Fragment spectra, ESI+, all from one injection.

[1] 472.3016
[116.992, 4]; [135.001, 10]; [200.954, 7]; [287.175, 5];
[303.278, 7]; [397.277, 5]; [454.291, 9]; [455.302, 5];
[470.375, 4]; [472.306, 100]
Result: Ion formula probably C26H43NNaO5+. Elutes at 560 s.

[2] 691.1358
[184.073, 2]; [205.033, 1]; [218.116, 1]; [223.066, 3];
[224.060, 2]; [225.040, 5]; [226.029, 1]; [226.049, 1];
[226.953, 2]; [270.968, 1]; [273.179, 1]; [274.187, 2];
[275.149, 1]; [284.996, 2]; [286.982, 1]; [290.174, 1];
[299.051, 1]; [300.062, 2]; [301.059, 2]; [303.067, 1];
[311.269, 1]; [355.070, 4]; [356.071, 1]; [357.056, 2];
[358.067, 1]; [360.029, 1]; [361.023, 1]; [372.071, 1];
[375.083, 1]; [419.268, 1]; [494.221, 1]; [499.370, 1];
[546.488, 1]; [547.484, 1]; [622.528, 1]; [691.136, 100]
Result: Likely inorganic or metal-containing ion. A better scan would help confirm this. Confidence 0.74. Elutes at 550 s.

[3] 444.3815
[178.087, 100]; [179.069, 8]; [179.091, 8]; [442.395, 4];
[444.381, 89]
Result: Tentative formulas, best first: C29H50NO2+ (37% of fragment height). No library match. Elutes at 525 s.

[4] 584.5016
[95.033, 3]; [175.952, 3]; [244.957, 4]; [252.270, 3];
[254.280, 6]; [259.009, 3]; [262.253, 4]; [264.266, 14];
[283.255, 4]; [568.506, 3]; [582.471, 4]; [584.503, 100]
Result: Ion formula probably C38H66NO3+. Elutes at 546 s.

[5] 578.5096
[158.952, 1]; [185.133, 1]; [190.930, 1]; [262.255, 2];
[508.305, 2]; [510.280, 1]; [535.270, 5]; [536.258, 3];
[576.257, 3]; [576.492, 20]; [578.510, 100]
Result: Ion formula C34H69NNaO4+; adduct and structure open. Another ion of the same compound would help confirm this. Elutes at 545 s.

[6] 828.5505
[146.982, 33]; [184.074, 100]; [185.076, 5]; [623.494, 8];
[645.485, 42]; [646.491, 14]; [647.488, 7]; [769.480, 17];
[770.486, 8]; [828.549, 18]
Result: Ion formula probably C46H80NNaO8P+. Confidence 0.89. Elutes at 557 s.
Annotated peaks: 828.549 C46H80NNaO8P+ (precursor); 769.480 C43H71NaO8P+ (loss of C3H9N); 146.982 C2H5NaO4P+

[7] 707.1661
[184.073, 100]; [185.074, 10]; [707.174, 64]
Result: Likely siloxane background ion. A better scan would help confirm this. Confidence 0.93. Elutes at 517 s.

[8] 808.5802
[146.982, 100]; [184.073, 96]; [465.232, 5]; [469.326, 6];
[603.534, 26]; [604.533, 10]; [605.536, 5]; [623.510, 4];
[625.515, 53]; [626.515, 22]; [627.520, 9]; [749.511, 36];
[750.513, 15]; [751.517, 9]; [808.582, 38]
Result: Ion formula probably C46H83NO8P+. A better scan would help confirm this. Confidence 0.89. Elutes at 530 s.
Annotated peaks: 808.582 C46H83NO8P+ (precursor); 749.511 C43H74O8P+ (loss of C3H9N); 603.534 C39H71O4+; 469.326 C23H50O7P+; 184.073 C5H15NO4P+

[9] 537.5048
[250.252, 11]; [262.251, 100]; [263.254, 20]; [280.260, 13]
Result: Tentatively the lipid Cer 34:2;O2 (C34H65NO3, [M+H]+). What was isolated is the M+1 isotope of that ion. Confidence 0.53. Elutes at 541 s.

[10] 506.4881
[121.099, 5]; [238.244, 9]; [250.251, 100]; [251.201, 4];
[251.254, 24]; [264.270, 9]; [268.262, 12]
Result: Ion formula probably C33H64NO2+. A better scan would help confirm this. Confidence 0.70. Elutes at 551 s.
Annotated peaks: 268.262 C17H34NO+; 264.270 C18H34N+; 251.201 C16H27O2+; 250.251 C17H32N+

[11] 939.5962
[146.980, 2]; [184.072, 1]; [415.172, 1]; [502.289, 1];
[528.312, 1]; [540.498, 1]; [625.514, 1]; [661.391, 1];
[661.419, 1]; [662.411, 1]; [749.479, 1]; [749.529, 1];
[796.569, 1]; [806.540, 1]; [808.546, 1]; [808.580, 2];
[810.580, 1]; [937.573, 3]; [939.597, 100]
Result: Ion formula probably C51H88O13P+. A better scan would help confirm this. Elutes at 518 s.

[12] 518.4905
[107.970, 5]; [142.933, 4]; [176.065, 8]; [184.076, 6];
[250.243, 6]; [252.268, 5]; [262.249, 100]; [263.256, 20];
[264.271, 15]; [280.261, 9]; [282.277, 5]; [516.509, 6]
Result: Ion formula C34H64NO2+; adduct and structure open. A better scan would help confirm this. Much of the strong signal is not assigned to this ion. Elutes at 544 s.

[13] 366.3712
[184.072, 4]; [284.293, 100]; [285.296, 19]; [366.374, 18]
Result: [M+H]+ of C24H47NO; a weak lead is N-cyclohexyloctadecanamide, CCCCCCCCCCCCCCCCCC(=O)NC1CCCCC1 or something close to it. A better scan would help confirm this. Confidence 0.57. Elutes at 515 s.
Annotated peaks: 366.374 C24H48NO+ (precursor); 284.293 C18H38NO+ (loss of C6H10)
Structure candidates for C24H47NO [M+H]+, most likely first: N-cyclohexyloctadecanamide, CCCCCCCCCCCCCCCCCC(=O)NC1CCCCC1 (0.57); not listed (0.43)

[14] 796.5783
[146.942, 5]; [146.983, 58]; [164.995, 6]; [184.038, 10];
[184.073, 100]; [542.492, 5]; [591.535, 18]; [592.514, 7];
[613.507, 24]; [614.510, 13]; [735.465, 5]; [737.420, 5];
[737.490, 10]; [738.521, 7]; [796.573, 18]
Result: Likely formula C45H82NO8P ([M+H]+, ion C45H83NO8P+). A better scan would help confirm this. Confidence 0.77. Elutes at 545 s.
Annotated peaks: 591.535 C38H71O4+; 542.492 C36H64NO2+; 184.073 C5H15NO4P+; 164.995 C4H6O5P+; 146.983 C4H4O4P+

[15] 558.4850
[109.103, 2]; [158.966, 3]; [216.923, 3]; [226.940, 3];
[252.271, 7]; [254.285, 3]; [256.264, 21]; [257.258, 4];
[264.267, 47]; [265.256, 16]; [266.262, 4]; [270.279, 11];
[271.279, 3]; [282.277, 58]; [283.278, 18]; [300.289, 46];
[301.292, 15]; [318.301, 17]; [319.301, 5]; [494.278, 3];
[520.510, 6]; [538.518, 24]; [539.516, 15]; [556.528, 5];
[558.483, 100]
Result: Probably Cer 36:5;O2, C36H63NO3, as [M+H]+. A better scan would help confirm this. Confidence 0.71. Elutes at 544 s.
Annotated peaks: 558.483 C36H64NO3+ (precursor); 319.301 C22H39O+; 318.301 C18H40NO3+; 300.289 C18H38NO2+; 282.277 C18H36NO+; 270.279 C17H36NO+; 264.267 C18H34N+; 256.264 C16H34NO+; 254.285 C17H36N+

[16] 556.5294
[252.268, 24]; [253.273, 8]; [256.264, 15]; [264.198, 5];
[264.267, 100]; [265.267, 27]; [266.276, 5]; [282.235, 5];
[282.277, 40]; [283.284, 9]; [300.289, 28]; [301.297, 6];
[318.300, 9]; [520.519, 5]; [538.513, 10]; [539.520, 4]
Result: Tentatively the lipid Cer 34:0;O3 (C34H69NO4, [M+H]+). Confidence 0.57. Elutes at 546 s.
Annotated peaks: 318.300 C18H40NO3+; 300.289 C18H38NO2+; 282.277 C18H36NO+; 264.267 C18H34N+; 256.264 C16H34NO+; 252.268 C17H34N+

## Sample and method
Source given for the study: animalia
Acquired on: maXis
Preparation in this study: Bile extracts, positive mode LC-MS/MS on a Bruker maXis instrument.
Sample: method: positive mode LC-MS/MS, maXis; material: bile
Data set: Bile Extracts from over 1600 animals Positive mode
Keywords: Bile Acids, Animals, Bile Salts
MassIVE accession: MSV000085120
